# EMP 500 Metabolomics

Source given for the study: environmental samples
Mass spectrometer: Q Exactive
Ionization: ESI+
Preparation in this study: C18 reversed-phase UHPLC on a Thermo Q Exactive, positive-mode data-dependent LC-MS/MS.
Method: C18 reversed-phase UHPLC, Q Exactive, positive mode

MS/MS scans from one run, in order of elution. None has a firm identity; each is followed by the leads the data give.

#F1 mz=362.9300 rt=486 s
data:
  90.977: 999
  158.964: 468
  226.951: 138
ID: Probably not a sample metabolite as such: salt cluster ion, C2H9O10SNa6+. Confidence 0.97.

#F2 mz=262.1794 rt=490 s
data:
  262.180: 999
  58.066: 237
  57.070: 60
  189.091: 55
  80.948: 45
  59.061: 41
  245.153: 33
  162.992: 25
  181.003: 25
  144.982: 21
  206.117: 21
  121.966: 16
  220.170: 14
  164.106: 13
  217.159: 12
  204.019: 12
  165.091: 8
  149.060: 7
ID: C16H24NO2+; most likely C16H23NO2 as [M+H]+. No structure assigned. A better scan would help confirm this. Confidence 0.77.
Fragment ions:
  57.070 C4H9+
  58.066 C3H8N+
  164.106 C10H14NO+ (loss of C6H10O)
  189.091 C12H13O2+ (loss of C4H11N)
  206.117 C12H16NO2+ (loss of C4H8)
  217.159 C15H21O+ (loss of CH3NO)
  220.170 C14H22NO+ (loss of C2H2O)
  245.153 C16H21O2+ (loss of NH3)
  262.180 precursor

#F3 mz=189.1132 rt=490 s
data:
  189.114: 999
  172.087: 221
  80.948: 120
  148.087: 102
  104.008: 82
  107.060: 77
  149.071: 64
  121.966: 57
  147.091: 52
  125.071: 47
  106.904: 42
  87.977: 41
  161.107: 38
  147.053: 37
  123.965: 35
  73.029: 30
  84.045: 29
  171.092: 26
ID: Best ion formula, uncertain: C10H13N4+. Possibly formed in the source.

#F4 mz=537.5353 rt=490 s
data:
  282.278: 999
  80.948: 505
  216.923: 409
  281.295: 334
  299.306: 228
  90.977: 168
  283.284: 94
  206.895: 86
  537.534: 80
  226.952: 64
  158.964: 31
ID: [M+H]+ of C34H68N2O2; a weak lead is N-[2-(hexadecanoylamino)ethyl]hexadecanamide, CCCCCCCCCCCCCCCC(=O)NCCNC(=O)CCCCCCCCCCCCCCC or something close to it. Likely class: Fatty Acyls. A better scan would help confirm this. Confidence 0.68.
Chance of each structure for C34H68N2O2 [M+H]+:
  N-[2-(hexadecanoylamino)ethyl]hexadecanamide, CCCCCCCCCCCCCCCC(=O)NCCNC(=O)CCCCCCCCCCCCCCC (68%)
  2-hexyl-N-[2-(2-hexyldecanoylamino)ethyl]decanamide, CCCCCCCCC(CCCCCC)C(=O)NCCNC(=O)C(CCCCCC)CCCCCCCC (4%)
  other (28%)
Fragment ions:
  281.295 C18H37N2+
  282.278 C18H36NO+
  299.306 C18H39N2O+
  537.534 precursor

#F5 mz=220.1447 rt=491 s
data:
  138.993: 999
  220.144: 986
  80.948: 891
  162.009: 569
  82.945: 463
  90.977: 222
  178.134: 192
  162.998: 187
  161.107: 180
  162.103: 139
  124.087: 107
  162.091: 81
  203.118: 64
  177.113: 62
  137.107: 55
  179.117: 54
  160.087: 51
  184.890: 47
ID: Best ion formula, uncertain: C12H18N3O+. Some main peaks are unassigned, so the spectrum may be mixed.

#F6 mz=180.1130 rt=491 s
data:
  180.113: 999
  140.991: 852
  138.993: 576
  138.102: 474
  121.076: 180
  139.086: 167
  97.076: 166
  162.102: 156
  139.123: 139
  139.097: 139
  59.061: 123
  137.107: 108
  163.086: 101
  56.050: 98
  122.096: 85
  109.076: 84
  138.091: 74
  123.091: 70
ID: C9H14N3O+; most likely C9H13N3O as [M+H]+. No structure assigned.

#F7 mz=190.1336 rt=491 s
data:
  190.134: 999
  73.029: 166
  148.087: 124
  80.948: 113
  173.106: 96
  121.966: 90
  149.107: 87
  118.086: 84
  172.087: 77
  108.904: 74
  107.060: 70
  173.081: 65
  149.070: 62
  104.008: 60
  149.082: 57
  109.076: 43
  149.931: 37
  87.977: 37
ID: Best ion formula, uncertain: C11H16N3+. The call may need more than this one scan.

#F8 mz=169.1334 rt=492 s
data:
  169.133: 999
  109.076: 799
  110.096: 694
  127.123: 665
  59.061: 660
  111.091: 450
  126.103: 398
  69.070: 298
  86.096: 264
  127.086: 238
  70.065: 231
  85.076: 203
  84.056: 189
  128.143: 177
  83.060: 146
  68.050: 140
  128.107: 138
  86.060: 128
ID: C9H17N2O+; most likely C9H16N2O as [M+H]+. No structure assigned. Confidence 0.82.
Fragment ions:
  59.061 C2H7N2+
  68.050 C4H6N+
  69.070 C5H9+
  70.065 C4H8N+ (loss of C5H9NO)
  83.060 C4H7N2+ (loss of C5H10O)
  85.076 C4H9N2+ (loss of C5H8O)
  86.060 C4H8NO+ (loss of C5H9N)
  86.096 C5H12N+ (loss of C4H5NO)
  109.076 C6H9N2+ (loss of C3H8O)
  110.096 C7H12N+ (loss of C2H5NO)
  111.091 C6H11N2+ (loss of C3H6O)
  127.086 C6H11N2O+ (loss of C3H6)
  127.123 C7H15N2+ (loss of C2H2O)
  128.107 C7H14NO+ (loss of C2H3N)
  169.133 precursor

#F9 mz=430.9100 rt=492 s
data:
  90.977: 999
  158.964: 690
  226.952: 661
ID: Likely inorganic or metal-containing ion. Confidence 0.80.

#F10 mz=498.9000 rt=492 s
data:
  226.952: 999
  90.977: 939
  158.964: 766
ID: Probably not a sample metabolite as such: salt cluster ion, C7H3O10F6Na6+. Confidence 0.96.

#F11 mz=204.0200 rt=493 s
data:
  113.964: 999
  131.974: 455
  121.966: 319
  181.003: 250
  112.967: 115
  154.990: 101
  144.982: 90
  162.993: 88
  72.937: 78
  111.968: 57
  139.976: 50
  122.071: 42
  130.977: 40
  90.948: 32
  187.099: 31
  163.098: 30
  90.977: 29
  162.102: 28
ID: Likely inorganic or metal-containing ion. Confidence 0.80.

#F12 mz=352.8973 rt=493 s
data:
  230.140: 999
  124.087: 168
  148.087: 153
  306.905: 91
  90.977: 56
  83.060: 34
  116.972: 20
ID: Likely inorganic or metal-containing ion. A better scan would help confirm this. Confidence 0.78.

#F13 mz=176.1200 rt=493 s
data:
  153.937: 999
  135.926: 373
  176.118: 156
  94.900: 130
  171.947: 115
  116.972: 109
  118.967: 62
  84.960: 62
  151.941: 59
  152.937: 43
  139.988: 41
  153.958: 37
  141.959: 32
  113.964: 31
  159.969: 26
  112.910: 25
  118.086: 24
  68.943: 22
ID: Likely inorganic or metal-containing ion. Confidence 0.80.

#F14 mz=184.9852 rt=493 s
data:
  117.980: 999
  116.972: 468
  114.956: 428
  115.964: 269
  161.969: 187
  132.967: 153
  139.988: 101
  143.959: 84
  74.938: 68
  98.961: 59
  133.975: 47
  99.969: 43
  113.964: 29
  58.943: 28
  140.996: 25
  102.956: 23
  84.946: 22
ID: Likely inorganic or metal-containing ion. Confidence 0.80.

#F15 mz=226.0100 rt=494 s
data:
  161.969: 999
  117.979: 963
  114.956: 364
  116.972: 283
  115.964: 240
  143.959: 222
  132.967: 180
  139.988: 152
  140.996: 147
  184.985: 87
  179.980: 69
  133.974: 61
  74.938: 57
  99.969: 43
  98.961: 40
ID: Likely inorganic or metal-containing ion. Confidence 0.80.

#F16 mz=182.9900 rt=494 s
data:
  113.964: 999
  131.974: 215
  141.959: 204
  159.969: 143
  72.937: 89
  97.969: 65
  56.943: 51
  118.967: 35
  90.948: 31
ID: Likely inorganic or metal-containing ion. Confidence 0.80.

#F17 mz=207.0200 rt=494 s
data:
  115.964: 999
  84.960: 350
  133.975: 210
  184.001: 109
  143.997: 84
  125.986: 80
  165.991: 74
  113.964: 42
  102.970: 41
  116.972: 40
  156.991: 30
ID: Likely inorganic or metal-containing ion. Confidence 0.80.

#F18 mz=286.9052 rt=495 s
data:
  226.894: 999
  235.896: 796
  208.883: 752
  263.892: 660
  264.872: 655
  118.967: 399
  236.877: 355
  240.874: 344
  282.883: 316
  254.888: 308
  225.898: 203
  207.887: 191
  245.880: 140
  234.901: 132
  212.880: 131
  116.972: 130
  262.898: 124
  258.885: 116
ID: Likely inorganic or metal-containing ion. Confidence 0.80.

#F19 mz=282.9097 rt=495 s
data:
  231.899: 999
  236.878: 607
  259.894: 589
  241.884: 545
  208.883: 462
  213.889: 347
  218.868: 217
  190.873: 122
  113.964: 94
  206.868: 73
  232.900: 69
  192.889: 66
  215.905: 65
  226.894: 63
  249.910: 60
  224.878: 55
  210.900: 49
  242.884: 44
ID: Likely inorganic or metal-containing ion. Confidence 0.80.

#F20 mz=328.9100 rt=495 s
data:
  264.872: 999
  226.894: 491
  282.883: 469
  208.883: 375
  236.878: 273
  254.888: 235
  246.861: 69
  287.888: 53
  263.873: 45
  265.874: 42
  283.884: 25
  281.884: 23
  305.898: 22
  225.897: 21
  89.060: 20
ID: Likely inorganic or metal-containing ion. Confidence 0.80.

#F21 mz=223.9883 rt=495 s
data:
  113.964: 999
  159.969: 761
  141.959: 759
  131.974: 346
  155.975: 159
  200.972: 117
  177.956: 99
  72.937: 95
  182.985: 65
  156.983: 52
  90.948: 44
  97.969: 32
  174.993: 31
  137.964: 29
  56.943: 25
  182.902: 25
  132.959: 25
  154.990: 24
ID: Likely inorganic or metal-containing ion. Confidence 0.80.

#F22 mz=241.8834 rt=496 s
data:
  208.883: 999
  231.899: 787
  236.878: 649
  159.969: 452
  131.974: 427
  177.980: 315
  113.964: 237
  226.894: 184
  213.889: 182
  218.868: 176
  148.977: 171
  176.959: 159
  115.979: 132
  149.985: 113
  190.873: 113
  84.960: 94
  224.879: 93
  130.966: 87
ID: Likely inorganic or metal-containing ion. Confidence 0.80.

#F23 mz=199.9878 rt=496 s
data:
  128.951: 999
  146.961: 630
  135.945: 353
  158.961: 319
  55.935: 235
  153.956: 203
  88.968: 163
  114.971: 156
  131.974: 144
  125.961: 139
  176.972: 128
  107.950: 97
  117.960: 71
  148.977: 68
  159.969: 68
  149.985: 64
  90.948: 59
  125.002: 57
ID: Likely inorganic or metal-containing ion. Confidence 0.80.

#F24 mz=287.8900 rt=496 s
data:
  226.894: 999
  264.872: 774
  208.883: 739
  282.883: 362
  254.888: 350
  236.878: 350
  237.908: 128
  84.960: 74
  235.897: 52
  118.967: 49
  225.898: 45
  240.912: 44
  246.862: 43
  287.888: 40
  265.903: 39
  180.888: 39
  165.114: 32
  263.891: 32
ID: Likely inorganic or metal-containing ion. Confidence 0.80.

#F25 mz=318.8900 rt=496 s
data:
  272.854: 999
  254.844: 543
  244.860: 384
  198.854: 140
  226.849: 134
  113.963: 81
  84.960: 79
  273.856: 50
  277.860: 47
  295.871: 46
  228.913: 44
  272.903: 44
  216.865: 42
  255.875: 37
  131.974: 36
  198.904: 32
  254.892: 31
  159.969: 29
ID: Likely inorganic or metal-containing ion. Confidence 0.80.
